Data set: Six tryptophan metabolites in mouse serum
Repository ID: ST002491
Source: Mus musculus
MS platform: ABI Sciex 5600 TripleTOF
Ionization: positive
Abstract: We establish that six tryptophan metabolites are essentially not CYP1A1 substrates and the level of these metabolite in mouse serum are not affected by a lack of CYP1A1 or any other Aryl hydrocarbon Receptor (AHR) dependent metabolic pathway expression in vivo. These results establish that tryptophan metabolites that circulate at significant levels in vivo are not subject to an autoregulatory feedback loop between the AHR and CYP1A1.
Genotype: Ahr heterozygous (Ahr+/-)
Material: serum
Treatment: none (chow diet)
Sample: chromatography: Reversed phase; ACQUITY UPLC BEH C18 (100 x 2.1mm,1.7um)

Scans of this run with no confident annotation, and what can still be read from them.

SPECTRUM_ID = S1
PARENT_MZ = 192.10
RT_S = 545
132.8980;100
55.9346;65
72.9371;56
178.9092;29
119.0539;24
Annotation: Likely inorganic or metal-containing ion. This scan alone may not settle the call. Estimated probability 0.78.

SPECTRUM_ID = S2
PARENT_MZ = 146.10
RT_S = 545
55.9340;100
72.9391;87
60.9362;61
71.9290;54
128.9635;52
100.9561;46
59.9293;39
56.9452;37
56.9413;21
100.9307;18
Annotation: Likely inorganic or metal-containing ion. Estimated probability 0.80.

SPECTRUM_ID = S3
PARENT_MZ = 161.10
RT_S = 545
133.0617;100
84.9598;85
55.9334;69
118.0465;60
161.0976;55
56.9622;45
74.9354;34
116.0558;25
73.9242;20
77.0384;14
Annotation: Likely inorganic or metal-containing ion. This scan alone may not settle the call. Estimated probability 0.78.

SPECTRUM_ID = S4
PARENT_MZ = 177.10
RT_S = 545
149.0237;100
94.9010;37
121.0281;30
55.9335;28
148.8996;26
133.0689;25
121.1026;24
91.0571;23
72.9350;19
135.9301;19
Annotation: Likely inorganic or metal-containing ion. This scan alone may not settle the call. Estimated probability 0.78.

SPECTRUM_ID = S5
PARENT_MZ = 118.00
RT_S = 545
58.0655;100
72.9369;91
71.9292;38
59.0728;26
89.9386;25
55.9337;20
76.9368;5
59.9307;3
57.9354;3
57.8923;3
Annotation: Likely inorganic or metal-containing ion. Estimated probability 0.80.

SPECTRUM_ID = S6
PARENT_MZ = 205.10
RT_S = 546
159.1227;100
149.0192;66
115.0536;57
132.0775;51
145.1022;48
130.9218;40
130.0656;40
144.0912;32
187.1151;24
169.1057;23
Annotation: No annotation.

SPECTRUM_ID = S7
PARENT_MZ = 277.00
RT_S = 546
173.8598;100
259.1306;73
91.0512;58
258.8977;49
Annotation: Likely inorganic or metal-containing ion. This scan alone may not settle the call. Estimated probability 0.78.

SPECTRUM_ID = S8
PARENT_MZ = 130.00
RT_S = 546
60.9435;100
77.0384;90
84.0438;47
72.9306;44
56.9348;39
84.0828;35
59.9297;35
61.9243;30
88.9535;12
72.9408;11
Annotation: Likely inorganic or metal-containing ion. This scan alone may not settle the call. Estimated probability 0.78.

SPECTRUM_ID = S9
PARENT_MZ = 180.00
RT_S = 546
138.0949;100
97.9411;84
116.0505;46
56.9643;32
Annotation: Likely inorganic or metal-containing ion. This scan alone may not settle the call. Estimated probability 0.78.

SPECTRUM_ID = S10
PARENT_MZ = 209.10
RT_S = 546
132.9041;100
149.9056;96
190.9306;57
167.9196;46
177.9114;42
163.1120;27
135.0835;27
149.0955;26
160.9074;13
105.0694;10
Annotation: Likely inorganic or metal-containing ion. Estimated probability 0.80.

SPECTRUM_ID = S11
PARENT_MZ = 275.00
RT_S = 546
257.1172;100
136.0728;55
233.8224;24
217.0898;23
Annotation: Likely inorganic or metal-containing ion. This scan alone may not settle the call. Estimated probability 0.78.

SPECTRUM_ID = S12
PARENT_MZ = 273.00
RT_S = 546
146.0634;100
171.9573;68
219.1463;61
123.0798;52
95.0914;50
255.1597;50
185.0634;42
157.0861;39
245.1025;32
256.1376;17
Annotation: Likely inorganic or metal-containing ion. This scan alone may not settle the call. Estimated probability 0.78.

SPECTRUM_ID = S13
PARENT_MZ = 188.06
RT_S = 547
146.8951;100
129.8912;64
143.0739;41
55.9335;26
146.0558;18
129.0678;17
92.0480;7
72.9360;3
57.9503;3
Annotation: Likely inorganic or metal-containing ion. Estimated probability 0.80.

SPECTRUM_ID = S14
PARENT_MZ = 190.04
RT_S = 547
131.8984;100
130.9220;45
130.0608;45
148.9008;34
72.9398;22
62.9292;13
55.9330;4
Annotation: Likely inorganic or metal-containing ion. This scan alone may not settle the call. Estimated probability 0.78.

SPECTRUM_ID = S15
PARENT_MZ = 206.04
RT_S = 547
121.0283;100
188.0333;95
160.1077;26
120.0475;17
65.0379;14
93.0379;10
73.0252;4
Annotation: Likely inorganic or metal-containing ion. This scan alone may not settle the call. Estimated probability 0.78.

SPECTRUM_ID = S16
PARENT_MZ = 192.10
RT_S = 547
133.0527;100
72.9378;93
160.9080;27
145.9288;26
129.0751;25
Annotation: Likely inorganic or metal-containing ion. This scan alone may not settle the call. Estimated probability 0.78.

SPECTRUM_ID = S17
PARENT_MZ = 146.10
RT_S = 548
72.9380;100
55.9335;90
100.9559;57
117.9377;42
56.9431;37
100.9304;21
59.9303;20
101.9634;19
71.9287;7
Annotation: Likely inorganic or metal-containing ion. Estimated probability 0.80.

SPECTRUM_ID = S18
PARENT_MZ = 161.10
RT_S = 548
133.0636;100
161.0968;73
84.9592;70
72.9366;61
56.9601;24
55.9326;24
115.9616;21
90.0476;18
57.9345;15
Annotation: Likely inorganic or metal-containing ion. This scan alone may not settle the call. Estimated probability 0.78.

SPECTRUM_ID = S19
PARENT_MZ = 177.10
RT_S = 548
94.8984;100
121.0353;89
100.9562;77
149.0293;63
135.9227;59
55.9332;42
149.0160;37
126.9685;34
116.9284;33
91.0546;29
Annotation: Likely inorganic or metal-containing ion. This scan alone may not settle the call. Estimated probability 0.78.

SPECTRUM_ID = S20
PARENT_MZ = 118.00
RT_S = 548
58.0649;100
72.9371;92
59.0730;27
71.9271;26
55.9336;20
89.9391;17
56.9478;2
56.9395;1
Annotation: Likely inorganic or metal-containing ion. Estimated probability 0.80.

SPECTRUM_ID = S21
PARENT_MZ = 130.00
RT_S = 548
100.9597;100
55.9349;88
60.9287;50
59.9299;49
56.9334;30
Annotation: Likely inorganic or metal-containing ion. Estimated probability 0.80.

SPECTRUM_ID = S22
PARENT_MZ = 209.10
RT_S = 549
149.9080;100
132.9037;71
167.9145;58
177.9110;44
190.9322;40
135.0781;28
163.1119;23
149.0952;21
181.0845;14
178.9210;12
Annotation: Likely inorganic or metal-containing ion. Estimated probability 0.80.

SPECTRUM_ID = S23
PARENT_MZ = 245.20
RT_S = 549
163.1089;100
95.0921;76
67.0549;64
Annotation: Likely inorganic or metal-containing ion. This scan alone may not settle the call. Estimated probability 0.78.

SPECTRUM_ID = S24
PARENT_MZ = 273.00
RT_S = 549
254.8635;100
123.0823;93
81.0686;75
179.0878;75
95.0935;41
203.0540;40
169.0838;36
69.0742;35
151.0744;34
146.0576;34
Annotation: Likely inorganic or metal-containing ion. This scan alone may not settle the call. Estimated probability 0.78.

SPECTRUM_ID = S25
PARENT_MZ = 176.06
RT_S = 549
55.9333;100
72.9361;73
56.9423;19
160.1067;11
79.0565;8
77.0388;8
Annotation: Likely inorganic or metal-containing ion. Estimated probability 0.80.

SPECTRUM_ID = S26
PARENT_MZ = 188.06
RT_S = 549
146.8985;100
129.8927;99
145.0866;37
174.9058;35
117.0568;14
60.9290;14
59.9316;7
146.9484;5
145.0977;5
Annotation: Likely inorganic or metal-containing ion. Estimated probability 0.80.

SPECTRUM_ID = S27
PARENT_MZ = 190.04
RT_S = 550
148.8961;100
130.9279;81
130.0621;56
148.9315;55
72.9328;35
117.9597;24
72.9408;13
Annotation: Likely inorganic or metal-containing ion. This scan alone may not settle the call. Estimated probability 0.78.

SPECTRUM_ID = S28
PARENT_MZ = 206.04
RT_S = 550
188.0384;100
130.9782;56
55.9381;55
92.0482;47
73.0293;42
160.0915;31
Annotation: Likely inorganic or metal-containing ion. This scan alone may not settle the call. Estimated probability 0.78.

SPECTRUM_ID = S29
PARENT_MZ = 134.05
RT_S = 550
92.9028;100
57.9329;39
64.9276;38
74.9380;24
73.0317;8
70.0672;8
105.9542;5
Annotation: Likely inorganic or metal-containing ion. Estimated probability 0.80.

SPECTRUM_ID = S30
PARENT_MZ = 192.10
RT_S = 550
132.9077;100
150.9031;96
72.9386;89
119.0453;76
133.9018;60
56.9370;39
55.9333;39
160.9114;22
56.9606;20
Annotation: Likely inorganic or metal-containing ion. Estimated probability 0.80.
